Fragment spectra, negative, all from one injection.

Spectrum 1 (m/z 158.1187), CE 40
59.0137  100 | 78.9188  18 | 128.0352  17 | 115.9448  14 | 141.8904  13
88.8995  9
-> Candidate ion formulas, none certain: C8H16NO2- (35% of fragment height). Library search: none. The spectrum may be mixed. RT 6.0 min.

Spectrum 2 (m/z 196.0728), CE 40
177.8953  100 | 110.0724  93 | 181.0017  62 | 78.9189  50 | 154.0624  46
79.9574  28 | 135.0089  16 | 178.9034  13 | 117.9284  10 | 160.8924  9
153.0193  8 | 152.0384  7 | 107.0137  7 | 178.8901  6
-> Precursor loses C2H2O to 154.0624, C3H2O3 to 110.0724. No formula scored well. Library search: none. The spectrum may be mixed. RT 6.1 min.

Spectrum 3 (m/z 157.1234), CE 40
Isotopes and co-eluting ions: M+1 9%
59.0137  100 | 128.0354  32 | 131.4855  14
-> Likely formula C9H18O2 ([M-H]-, ion C9H17O2-). A better scan would help confirm this. Estimated probability 0.71. RT 6.2 min.
Annotated peaks: 59.0137 C2H3O2- loss of C7H14
Ranked candidates for C9H18O2 [M-H]-: Heptyl acetate, CCCCCCCOC(C)=O 0.12; none of these 0.88

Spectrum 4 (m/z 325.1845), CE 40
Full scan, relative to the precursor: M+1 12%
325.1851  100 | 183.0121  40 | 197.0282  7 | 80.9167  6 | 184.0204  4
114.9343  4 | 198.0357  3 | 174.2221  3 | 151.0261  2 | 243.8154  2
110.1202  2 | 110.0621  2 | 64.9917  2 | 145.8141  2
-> Tentatively Dodecylbenzenesulfonic acid, CCCCCCCCCCCCc1ccc(S(=O)(=O)O)cc1 or a related isomer (C18H30O3S, [M-H]-). A better scan would help confirm this. Estimated probability 0.56. RT 6.4 min.
Annotated peaks: 325.1851 C18H29O3S- (precursor); 197.0282 C9H9O3S-; 184.0204 C8H8O3S-•; 183.0121 C8H7O3S-
Ranked candidates for C18H30O3S [M-H]-: Dodecylbenzenesulfonic acid, CCCCCCCCCCCCc1ccc(S(=O)(=O)O)cc1 0.56; 4-dodecan-3-ylbenzenesulfonic acid, CCCCCCCCCC(CC)c1ccc(S(=O)(=O)O)cc1 0.07; none of these 0.37

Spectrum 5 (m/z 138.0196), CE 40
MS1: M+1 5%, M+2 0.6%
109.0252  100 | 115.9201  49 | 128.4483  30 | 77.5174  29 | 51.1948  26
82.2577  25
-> Ion formula probably C6H4NO3-. Some main peaks are unassigned, so the spectrum may be mixed. RT 6.1 min.

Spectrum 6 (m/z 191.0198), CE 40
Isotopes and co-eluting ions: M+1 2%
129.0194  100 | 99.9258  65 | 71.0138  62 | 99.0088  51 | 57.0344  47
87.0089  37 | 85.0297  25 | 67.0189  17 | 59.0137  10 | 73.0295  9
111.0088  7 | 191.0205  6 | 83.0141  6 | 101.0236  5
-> Tentatively Citric acid, O=C(O)CC(O)(CC(=O)O)C(=O)O (C6H8O7, [M-H]-). Estimated probability 0.65. RT 6.2 min.
Annotated peaks: 191.0205 C6H7O7- (precursor); 129.0194 C5H5O4- loss of CH2O3; 111.0088 C5H3O3- loss of CH4O4; 101.0236 C4H5O3- loss of C2H2O4; 99.0088 C4H3O3- loss of C2H4O4; 87.0089 C3H3O3-; 85.0297 C4H5O2-; 83.0141 C4H3O2-; 73.0295 C3H5O2-; 71.0138 C3H3O2-; 67.0189 C4H3O-; 59.0137 C2H3O2-; 57.0344 C3H5O-
Ranked candidates for C6H8O7 [M-H]-: Citric acid, O=C(O)CC(O)(CC(=O)O)C(=O)O 0.65; Glucaro-1,4-lactone, O=C1OC(C(O)C(=O)O)C(O)C1O 0.05; none of these 0.30

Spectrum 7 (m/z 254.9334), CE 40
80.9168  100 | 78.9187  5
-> Ion formula probably C6H6BrO6-. What was isolated is the M+2 isotope of that ion. The spectrum may be mixed. RT 6.1 min.

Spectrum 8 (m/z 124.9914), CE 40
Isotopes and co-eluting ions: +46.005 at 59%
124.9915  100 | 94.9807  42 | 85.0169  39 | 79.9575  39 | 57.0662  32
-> Tentatively Isethionic acid, O=S(=O)(O)CCO (C2H6O4S, [M-H]-). Class: Organic sulfonic acids and derivatives. Estimated probability 0.51. RT 6.4 min.
Annotated peaks: 124.9915 C2H5O4S- (precursor); 94.9807 CH3O3S- loss of CH2O
Ranked candidates for C2H6O4S [M-H]-: Isethionic acid, O=S(=O)(O)CCO 0.51; none of these 0.49

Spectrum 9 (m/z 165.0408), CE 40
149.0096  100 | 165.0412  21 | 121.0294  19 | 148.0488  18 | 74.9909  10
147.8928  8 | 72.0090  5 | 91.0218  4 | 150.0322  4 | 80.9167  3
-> Ion formula probably C5H9O6-. The call may need more than this one scan. Estimated probability 0.59. The spectrum may be mixed. RT 6.1 min.
Annotated peaks: 165.0412 C5H9O6- (precursor); 149.0096 C4H5O6- loss of CH4

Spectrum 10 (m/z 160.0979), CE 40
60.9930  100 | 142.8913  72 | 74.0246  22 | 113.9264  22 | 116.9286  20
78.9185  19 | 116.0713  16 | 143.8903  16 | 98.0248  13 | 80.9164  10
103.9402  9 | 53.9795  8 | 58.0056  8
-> Likely formula C7H15NO3 ([M-H]-, ion C7H14NO3-). The spectrum may be mixed. RT 6.0 min.

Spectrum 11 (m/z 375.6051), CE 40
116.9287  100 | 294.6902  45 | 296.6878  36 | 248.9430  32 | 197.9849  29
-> Reads as inorganic or metal-containing ion. Estimated probability 0.65. RT 6.2 min.

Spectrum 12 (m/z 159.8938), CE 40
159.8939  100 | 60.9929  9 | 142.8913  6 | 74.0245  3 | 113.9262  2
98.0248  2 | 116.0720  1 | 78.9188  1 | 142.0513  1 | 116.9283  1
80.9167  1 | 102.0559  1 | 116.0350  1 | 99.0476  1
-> No formula scored well. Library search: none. RT 6.0 min.

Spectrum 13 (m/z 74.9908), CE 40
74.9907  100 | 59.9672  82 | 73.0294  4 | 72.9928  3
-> Likely formula C2H4OS ([M-H]-, ion C2H3OS-). Estimated probability 0.88. The spectrum may be mixed. RT 6.2 min.
Ranked candidates for C2H4OS [M-H]-: Thioacetic acid, CC(=O)S 0.43; none of these 0.57

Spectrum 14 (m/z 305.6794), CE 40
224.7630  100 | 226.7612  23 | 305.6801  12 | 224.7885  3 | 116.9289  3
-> Reads as inorganic or metal-containing ion. Estimated probability 0.80. RT 6.1 min.

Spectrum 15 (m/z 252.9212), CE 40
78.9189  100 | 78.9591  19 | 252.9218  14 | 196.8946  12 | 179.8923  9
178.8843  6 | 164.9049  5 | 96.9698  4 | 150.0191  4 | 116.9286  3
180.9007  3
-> Reads as inorganic or metal-containing ion. Estimated probability 0.65. The spectrum may be mixed. RT 6.4 min.

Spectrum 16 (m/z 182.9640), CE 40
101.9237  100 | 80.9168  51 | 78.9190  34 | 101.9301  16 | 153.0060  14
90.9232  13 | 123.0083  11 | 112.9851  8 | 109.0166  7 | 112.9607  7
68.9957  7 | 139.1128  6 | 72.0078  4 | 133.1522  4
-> Reads as inorganic or metal-containing ion. Estimated probability 0.80. The spectrum may be mixed. RT 6.0 min.

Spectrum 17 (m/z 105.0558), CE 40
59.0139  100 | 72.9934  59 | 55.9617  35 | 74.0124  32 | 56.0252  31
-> Likely formula C4H10O3 ([M-H]-, ion C4H9O3-). The spectrum may be mixed. RT 6.3 min.

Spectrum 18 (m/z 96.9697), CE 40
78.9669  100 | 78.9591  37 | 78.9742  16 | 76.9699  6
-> Reads as inorganic or metal-containing ion. Estimated probability 0.80. The spectrum may be mixed. RT 6.1 min.

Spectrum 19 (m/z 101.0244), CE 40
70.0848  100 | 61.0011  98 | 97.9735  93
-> Ion formula probably C4H5O3-. The spectrum may be mixed. RT 6.2 min.

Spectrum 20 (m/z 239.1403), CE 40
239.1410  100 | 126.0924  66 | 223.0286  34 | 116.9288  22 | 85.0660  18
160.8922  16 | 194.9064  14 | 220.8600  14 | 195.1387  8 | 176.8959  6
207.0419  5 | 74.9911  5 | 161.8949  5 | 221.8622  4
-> No formula scored well. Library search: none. The spectrum may be mixed. RT 6.3 min.

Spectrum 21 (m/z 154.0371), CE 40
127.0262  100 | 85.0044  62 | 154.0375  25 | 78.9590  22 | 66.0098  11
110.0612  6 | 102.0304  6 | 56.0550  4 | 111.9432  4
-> Precursor loses HCN to 127.0262. No formula scored well. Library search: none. The spectrum may be mixed. RT 6.2 min.

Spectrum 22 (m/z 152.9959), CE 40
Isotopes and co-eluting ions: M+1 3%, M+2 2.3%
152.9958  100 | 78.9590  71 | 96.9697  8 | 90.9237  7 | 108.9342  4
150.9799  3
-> Reads as inorganic or metal-containing ion. Estimated probability 0.80. RT 6.4 min.

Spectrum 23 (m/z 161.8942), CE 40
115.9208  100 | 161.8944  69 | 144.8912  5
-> Reads as inorganic or metal-containing ion. Estimated probability 0.80. The spectrum may be mixed. RT 6.3 min.

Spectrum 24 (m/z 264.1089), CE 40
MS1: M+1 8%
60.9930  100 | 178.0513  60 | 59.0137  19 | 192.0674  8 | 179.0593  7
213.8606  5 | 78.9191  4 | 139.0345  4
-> Ion formula probably C10H18NO7-. Estimated probability 0.57. RT 6.1 min.
Annotated peaks: 192.0674 C10H10NO3- loss of H8O4; 178.0513 C9H8NO3- loss of CH10O4; 60.9930 CHO3-; 59.0137 C2H3O2-

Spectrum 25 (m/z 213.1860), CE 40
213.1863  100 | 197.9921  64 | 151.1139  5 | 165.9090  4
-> Ion formula probably C13H25O2-. RT 6.1 min.

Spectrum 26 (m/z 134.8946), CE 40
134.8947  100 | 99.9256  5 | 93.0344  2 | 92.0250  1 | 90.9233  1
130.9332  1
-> No formula scored well. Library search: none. RT 6.1 min.

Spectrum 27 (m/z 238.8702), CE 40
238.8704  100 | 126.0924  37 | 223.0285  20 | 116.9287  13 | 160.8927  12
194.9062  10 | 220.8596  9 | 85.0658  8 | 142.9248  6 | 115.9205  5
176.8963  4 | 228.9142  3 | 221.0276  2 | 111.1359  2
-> No formula scored well. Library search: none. The spectrum may be mixed. RT 6.4 min.

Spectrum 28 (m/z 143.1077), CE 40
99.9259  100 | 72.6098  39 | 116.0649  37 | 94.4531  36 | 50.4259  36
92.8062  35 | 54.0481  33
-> Ion formula probably C8H15O2-. Some main peaks are unassigned, so the spectrum may be mixed. The spectrum may be mixed. RT 6.1 min.

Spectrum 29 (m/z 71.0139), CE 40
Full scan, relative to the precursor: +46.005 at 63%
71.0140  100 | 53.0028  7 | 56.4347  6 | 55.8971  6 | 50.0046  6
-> Likely formula C3H4O2 ([M-H]-, ion C3H3O2-). RT 6.2 min.

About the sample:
Mass spectrometer: Thermo Q Exactive HF-X Orbitrap
Sample metadata: run type: pooled QC; method: negative ion data-dependent MS/MS; chromatography: HILIC; SeQuant ZIC- pHILIC (150 x 2.1mm,5um); material: Blood (serum)
Data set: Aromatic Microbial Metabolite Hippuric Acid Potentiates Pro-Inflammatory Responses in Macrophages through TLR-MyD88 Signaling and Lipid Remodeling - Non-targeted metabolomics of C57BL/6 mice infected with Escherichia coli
